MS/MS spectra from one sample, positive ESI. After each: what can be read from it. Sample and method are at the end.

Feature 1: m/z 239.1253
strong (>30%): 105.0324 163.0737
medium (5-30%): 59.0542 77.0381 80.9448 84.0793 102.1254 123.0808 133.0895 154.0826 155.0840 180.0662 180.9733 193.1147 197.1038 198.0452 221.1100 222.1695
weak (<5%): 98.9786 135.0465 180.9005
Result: Best ion formula, uncertain: C11H20NaO4+. It comes off at 3.6 min.

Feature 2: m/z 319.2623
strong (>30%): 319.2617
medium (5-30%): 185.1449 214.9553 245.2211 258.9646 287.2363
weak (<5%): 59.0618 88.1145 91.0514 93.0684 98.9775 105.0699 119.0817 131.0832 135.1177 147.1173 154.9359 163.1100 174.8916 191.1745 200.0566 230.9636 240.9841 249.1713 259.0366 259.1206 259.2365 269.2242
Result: Best ion formula, uncertain: C21H35O2+. A better scan would help confirm this. It comes off at 4.0 min.

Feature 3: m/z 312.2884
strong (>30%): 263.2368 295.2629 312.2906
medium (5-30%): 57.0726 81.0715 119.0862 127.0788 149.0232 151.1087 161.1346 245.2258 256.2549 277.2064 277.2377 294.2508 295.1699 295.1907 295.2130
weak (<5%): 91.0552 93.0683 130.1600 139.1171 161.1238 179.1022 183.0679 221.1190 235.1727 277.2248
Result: Best ion formula, uncertain: C19H38NO2+. It comes off at 4.2 min.

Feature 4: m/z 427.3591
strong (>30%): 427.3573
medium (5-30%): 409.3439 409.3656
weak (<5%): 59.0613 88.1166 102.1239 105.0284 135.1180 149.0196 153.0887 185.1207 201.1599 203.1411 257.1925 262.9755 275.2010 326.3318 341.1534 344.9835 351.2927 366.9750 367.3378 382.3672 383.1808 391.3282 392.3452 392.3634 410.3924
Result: Best ion formula, uncertain: C29H47O2+. It comes off at 4.3 min.

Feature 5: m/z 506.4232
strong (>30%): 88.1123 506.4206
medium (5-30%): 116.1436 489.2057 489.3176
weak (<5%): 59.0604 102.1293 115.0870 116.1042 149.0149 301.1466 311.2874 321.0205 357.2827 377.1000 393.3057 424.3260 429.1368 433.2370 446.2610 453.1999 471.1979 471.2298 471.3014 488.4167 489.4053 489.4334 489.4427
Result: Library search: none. No confident formula. Small ions: 116.1436 C7H18N+, 115.0870 C5H11N2O+, 88.1123 C5H14N+. It comes off at 4.3 min.

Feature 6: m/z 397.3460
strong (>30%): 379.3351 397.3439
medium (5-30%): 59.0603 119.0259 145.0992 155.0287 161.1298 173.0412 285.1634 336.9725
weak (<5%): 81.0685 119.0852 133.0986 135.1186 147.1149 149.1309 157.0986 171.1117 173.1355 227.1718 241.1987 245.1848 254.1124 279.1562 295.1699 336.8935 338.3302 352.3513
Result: The ion is C28H45O+. A better scan would help confirm this. It comes off at 4.3 min.

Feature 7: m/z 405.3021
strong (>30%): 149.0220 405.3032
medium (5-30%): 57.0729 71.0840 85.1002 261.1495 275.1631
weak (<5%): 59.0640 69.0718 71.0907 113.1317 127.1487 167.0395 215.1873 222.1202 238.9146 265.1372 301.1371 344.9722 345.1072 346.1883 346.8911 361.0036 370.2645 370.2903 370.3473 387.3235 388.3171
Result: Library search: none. Formula candidates: C25H41O4+ (44% of fragment height). Small ions: 127.1487 C9H19+, 113.1317 C8H17+, 85.1002 C6H13+. It comes off at 4.3 min.

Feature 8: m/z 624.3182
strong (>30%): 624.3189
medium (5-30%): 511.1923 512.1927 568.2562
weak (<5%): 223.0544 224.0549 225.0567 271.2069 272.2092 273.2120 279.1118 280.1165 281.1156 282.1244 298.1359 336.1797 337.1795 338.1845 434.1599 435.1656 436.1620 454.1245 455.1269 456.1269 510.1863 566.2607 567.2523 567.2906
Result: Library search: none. Formula candidates: C35H46NO9+ (78% of fragment height). Precursor loses C4H8 to 568.2562. It comes off at 4.7 min.

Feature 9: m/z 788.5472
strong (>30%): 337.2732 [C21H37O3+] 771.5161 [C42H76O10P+ (NH3 lost)]
medium (5-30%): 184.0728 [C5H15NO4P+] 603.5317 [C39H71O4+ (C3H8NO6P lost)] 753.5021 [C42H74O9P+ (H2O + NH3 lost)]
weak (<5%): 599.5135
Result: Best ion formula, uncertain: C42H79NO10P+. A better scan would help confirm this. It comes off at 4.7 min.

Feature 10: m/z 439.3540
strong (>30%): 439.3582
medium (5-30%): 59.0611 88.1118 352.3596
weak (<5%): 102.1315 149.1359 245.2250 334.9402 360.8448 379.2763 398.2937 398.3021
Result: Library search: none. No confident formula. Small ions: 88.1118 C5H14N+, 59.0611 C2H7N2+. It comes off at 5.1 min.

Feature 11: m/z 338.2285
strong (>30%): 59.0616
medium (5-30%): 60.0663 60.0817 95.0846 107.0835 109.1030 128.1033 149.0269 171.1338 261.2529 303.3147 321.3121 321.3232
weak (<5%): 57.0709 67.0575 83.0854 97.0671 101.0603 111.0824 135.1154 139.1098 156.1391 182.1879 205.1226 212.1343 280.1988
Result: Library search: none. No confident formula. Small ions: 95.0846 C7H11+, 60.0817 C3H10N+. It comes off at 5.2 min.

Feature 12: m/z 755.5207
strong (>30%): 337.2703 [C21H37O3+] 339.2883 [C21H39O3+] 638.4472 697.5220
medium (5-30%): 268.9809 365.1393 514.4612 638.4896 696.4533 723.4946 [C41H72O8P+ (CH4O lost)] 737.4955
weak (<5%): 477.3773 514.4406 572.5106 581.1070 583.1104 653.1924 737.5654 738.5432
Result: Best ion formula, uncertain: C42H76O9P+. It comes off at 5.2 min.

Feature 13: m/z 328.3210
strong (>30%): 265.2529 [C18H33O+ (C2H9NO lost)] 311.2954 [C20H39O2+ (NH3 lost)]
medium (5-30%): 135.1171 [C10H15+ (C10H27NO2 lost)] 247.2420 [C18H31+ (C2H11NO2 lost)] 328.3194 [precursor]
weak (<5%): 55.0576 69.0702 81.0721 83.0888 93.0681 97.0983 98.9853 107.0862 121.1023 125.1295 143.1095 149.1314 149.1410 153.0584 163.1489 174.9888 177.1626 [C13H21+ (C7H21NO2 lost)] 181.1609 191.1785 205.1933 279.2356 311.2236
Result: Likely the lipid FA 18:1 ethyl ester (C20H38O2, [M+NH4]+). It comes off at 5.3 min.

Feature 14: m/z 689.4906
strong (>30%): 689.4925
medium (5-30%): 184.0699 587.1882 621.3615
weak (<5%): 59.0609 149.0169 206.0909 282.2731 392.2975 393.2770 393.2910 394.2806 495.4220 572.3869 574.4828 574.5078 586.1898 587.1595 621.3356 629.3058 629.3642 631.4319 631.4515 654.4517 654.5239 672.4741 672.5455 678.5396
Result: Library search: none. No confident formula. Precursor loses H2O + NH3 to 654.4517. Small ions: 59.0609 C2H7N2+. It comes off at 5.4 min.

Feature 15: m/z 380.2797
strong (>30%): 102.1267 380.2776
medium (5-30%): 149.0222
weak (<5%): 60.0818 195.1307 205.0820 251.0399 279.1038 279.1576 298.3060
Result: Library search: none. Formula candidates: C22H38NO4+ (51% of fragment height). The first would be C22H37NO4 as [M+H]+. Under C22H38NO4+: fragment formulas: 149.0222 C8H5O3+, 102.1267 C6H16N+. It comes off at 5.5 min.

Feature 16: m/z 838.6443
strong (>30%): 653.5450 [C43H73O4+ (C3H16NNaO6 lost)] 780.5534 [C42H79NNaO10+ (C4H10 lost)]
medium (5-30%): 651.5338 652.5372 [C35H74NO9+ (C11H15NaO lost)]
weak (<5%): 184.0715 697.5118
Result: A weak lead: HexCer 40:1;O4, C46H89NO10, [M+Na]+. Another ion of the same compound would help confirm this. It comes off at 5.8 min.

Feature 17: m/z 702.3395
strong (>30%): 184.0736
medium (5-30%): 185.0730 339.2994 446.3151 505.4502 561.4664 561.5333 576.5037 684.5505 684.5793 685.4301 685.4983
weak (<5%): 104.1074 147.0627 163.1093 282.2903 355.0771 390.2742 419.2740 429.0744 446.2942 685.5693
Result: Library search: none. Formula candidates: C40H52N3O4S2+ (58% of fragment height). It comes off at 5.9 min.

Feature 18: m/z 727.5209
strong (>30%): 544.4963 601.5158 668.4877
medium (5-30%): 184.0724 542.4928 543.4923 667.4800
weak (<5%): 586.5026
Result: Best ion formula, uncertain: C41H74O8P+. The selected precursor is its M+2 isotope peak. It comes off at 5.9 min.

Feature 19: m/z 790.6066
strong (>30%): 605.5439 649.5184 732.5537 [C40H79NO8P+ (C2H6N2 lost)]
medium (5-30%): 184.0726 [C5H15NO4P+] 604.5386
weak (<5%): 603.5351
Result: Best ion formula, uncertain: C42H85N3O8P+. Another ion of the same compound would help confirm this. It comes off at 6.3 min.

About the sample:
Sample origin: Mus musculus
Strain: C57BL/6
Treatment: high-fat diet plus streptozotocin
Material: sciatic nerve
Time: 24 weeks of age
Project: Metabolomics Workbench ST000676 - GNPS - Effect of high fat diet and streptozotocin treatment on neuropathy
